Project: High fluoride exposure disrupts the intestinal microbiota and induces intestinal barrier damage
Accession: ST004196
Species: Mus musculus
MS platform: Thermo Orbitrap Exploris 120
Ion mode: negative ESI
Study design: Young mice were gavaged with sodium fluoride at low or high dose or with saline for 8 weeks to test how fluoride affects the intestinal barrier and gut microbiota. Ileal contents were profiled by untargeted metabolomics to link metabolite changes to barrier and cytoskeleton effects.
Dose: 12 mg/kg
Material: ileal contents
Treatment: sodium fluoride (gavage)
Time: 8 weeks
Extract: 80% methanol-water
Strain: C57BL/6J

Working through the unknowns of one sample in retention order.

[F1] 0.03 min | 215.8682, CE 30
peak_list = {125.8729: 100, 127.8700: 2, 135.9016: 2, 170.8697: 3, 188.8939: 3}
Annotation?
Reads as inorganic or metal-containing ion.

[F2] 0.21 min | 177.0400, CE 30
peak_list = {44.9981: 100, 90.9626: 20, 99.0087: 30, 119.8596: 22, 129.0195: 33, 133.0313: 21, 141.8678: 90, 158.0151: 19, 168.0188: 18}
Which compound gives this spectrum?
Composition C6H9O6-; not identified further. A better scan would help confirm this.

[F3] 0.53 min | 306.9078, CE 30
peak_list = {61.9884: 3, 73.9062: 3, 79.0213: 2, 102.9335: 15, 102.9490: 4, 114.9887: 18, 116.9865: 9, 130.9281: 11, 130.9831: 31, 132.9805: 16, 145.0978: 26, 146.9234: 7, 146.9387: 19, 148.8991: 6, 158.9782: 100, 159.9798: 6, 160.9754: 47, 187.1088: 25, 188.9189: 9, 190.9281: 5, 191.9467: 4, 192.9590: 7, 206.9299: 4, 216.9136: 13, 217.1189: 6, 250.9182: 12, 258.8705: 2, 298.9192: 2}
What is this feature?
Reads as inorganic or metal-containing ion.

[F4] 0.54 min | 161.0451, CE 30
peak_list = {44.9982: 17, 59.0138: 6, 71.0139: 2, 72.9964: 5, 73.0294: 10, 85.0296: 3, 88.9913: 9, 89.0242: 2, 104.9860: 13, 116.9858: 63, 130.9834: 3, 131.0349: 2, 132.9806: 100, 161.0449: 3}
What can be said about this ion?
Composition C6H9O5-; not identified further. Some main peaks are unassigned, so the spectrum may be mixed. The spectrum may be mixed.

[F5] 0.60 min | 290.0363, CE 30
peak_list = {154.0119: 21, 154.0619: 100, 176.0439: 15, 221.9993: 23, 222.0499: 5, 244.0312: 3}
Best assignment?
Tentative formulas, best first: C9H13N3O4PS- (56% of fragment height).

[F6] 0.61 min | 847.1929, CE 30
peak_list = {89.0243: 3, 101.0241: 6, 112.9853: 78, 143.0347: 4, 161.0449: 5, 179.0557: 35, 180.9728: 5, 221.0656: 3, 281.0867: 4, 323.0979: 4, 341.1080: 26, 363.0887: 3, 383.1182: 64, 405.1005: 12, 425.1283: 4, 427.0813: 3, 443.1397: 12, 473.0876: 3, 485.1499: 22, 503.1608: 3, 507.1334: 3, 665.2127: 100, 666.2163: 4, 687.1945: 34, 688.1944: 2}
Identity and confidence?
Unassigned.

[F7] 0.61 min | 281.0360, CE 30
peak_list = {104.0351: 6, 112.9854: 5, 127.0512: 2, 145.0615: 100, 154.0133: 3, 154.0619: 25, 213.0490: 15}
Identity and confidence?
Tentative formulas, best first: C8H14N2O5PS- (52% of fragment height).

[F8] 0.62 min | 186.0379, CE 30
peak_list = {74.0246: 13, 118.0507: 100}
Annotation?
[M-H+HCOONa]- of C4H9NO3; best candidate, uncertain: threonine, CC(O)C(N)C(=O)O. Class: Carboxylic acids and derivatives. Another ion of the same compound would help confirm this.
Annotated peaks: m/z 74.0246 C2H4NO2-; m/z 118.0507 C4H8NO3- (CHNaO2 lost)

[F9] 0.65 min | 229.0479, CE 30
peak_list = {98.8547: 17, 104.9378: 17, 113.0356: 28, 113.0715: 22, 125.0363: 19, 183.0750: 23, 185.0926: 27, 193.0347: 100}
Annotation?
Tentative formulas, best first: C6H14O7P- (23% of fragment height).

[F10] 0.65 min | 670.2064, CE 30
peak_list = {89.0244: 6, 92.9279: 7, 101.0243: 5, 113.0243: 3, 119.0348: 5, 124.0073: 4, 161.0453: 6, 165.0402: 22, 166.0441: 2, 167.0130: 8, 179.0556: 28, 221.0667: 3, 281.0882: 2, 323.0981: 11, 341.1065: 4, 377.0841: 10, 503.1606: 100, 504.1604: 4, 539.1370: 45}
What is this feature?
Unknown.

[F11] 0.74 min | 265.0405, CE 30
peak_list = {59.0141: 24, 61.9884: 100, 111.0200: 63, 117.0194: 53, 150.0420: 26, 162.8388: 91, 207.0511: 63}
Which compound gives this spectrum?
Composition C9H12ClN2O5-; not identified further. The selected precursor is its M+2 isotope peak.

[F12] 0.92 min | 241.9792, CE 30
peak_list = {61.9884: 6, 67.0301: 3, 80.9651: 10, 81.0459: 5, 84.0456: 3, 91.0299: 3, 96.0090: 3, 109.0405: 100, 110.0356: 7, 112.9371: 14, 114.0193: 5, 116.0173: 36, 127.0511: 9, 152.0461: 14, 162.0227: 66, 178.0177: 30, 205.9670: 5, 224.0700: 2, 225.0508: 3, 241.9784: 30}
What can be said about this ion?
Ion C5H8NO6S2-, likely [M-H]- of C5H9NO6S2; structure open. Class: Carboxylic acids and derivatives. The spectrum may be mixed.
Candidates for C5H9NO6S2 [M-H]-, with the chance of each: CC(=O)NC(CSS(=O)(=O)O)C(=O)O (in silico): 0.22; not listed: 0.78
Annotated peaks: m/z 80.9651 HO3S-; m/z 112.9371 HO3S2-; m/z 114.0193 C4H4NO3-; m/z 116.0173 C4H6NOS-; m/z 162.0227 C5H8NO3S- (SO3 lost); m/z 178.0177 C5H8NO4S- (O2S lost); m/z 241.9784 C5H8NO6S2- (precursor)

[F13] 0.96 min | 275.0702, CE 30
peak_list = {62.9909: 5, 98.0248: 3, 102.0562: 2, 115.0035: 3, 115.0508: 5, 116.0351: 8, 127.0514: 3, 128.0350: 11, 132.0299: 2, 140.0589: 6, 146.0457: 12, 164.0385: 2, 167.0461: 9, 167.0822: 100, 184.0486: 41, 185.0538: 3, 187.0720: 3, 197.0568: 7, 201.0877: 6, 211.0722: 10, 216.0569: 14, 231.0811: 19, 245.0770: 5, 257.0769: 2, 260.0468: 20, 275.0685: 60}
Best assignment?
Ion C10H15N2O5S-, likely [M-H]- of C10H16N2O5S; structure open.
Annotated peaks: m/z 62.9909 CH3OS-; m/z 115.0508 C4H7N2O2-; m/z 116.0351 C4H6NO3-; m/z 128.0350 C5H6NO3-; m/z 146.0457 C5H8NO4-; m/z 167.0461 C7H7N2O3-; m/z 167.0822 C8H11N2O2-; m/z 184.0486 C7H8N2O4-•; m/z 197.0568 C8H9N2O4- (C2H6OS lost); m/z 201.0877 C8H13N2O4- (C2H2OS lost); m/z 211.0722 C9H11N2O4- (CH4OS lost); m/z 216.0569 C8H12N2O3S-•; m/z 231.0811 C9H15N2O3S- (CO2 lost); m/z 260.0468 C9H12N2O5S-•; m/z 275.0685 C10H15N2O5S- (precursor)

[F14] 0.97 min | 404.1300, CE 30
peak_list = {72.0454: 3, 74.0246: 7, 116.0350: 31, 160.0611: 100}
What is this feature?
Best ion formula, uncertain: C15H22N3O10-. Another ion of the same compound would help confirm this.
Annotated peaks: m/z 74.0246 C2H4NO2-; m/z 116.0350 C4H6NO3-; m/z 160.0611 C6H10NO4-

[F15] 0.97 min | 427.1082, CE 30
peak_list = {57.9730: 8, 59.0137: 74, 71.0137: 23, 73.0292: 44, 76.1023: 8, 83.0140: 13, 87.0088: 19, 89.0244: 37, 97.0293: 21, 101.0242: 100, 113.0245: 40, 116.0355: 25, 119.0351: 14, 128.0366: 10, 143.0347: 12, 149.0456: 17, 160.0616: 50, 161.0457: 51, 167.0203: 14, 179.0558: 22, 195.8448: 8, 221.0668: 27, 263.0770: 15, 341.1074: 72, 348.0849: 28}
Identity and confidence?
Ion C15H23O14-, likely [M-H]- of C15H24O14; structure open. Class: Organooxygen compounds.
Annotated peaks: m/z 59.0137 C2H3O2-; m/z 71.0137 C3H3O2-; m/z 73.0292 C3H5O2-; m/z 83.0140 C4H3O2-; m/z 87.0088 C3H3O3-; m/z 89.0244 C3H5O3-; m/z 97.0293 C5H5O2-; m/z 101.0242 C4H5O3-; m/z 113.0245 C5H5O3-; m/z 119.0351 C4H7O4-; m/z 143.0347 C6H7O4-; m/z 149.0456 C5H9O5-; m/z 161.0457 C6H9O5-; m/z 167.0203 C4H7O7-; m/z 179.0558 C6H11O6-; m/z 221.0668 C8H13O7-; m/z 263.0770 C10H15O8-; m/z 341.1074 C12H21O11- (C3H2O3 lost)

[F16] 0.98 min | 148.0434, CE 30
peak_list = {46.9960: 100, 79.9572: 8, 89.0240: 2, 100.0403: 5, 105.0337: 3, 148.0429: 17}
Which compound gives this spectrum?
Not annotated.

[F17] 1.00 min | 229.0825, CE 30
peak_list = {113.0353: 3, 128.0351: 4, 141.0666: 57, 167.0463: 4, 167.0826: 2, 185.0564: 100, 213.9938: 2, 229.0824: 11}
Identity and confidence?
Likely CC(O)C(NC(=O)C1CCC(=O)N1)C(=O)O or a close isomer (C9H14N2O5, [M-H]-). Class: Carboxylic acids and derivatives.
Candidates for C9H14N2O5 [M-H]-, with the chance of each: CC(O)C(NC(=O)C1CCC(=O)N1)C(=O)O: 0.72; not listed: 0.28
Annotated peaks: m/z 128.0351 C5H6NO3-; m/z 141.0666 C6H9N2O2- (C3H4O3 lost); m/z 167.0463 C7H7N2O3- (C2H6O2 lost); m/z 185.0564 C7H9N2O4- (C2H4O lost); m/z 229.0824 C9H13N2O5- (precursor)

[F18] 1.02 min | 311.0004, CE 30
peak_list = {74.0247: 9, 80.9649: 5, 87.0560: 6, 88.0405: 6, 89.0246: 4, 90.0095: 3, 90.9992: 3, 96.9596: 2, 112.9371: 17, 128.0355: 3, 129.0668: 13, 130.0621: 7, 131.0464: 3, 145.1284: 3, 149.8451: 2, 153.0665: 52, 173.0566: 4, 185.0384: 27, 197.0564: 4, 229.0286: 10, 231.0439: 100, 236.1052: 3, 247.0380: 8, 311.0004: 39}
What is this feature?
Best ion formula, uncertain: C8H11N2O7S2-. Another ion of the same compound would help confirm this.
Annotated peaks: m/z 74.0247 C2H4NO2-; m/z 80.9649 HO3S-; m/z 87.0560 C3H7N2O-; m/z 88.0405 C3H6NO2-; m/z 89.0246 C3H5O3-; m/z 112.9371 HO3S2-; m/z 129.0668 C5H9N2O2-; m/z 153.0665 C7H9N2O2-; m/z 173.0566 C6H9N2O4-; m/z 185.0384 C7H9N2O2S-; m/z 197.0564 C8H9N2O4-; m/z 229.0286 C8H9N2O4S- (H2O3S lost); m/z 231.0439 C8H11N2O4S- (SO3 lost); m/z 247.0380 C8H11N2O5S- (O2S lost); m/z 311.0004 C8H11N2O7S2- (precursor)

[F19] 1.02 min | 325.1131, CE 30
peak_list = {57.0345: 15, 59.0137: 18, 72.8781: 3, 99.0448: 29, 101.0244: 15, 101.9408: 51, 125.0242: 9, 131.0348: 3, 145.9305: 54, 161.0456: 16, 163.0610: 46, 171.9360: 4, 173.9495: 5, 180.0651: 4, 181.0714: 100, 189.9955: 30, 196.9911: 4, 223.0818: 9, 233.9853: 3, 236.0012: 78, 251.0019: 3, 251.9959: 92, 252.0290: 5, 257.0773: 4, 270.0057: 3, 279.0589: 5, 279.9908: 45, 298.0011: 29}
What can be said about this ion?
Ion C12H21O10-, likely [M-H]- of C12H22O10; structure open. Some main peaks are unassigned, so the spectrum may be mixed.
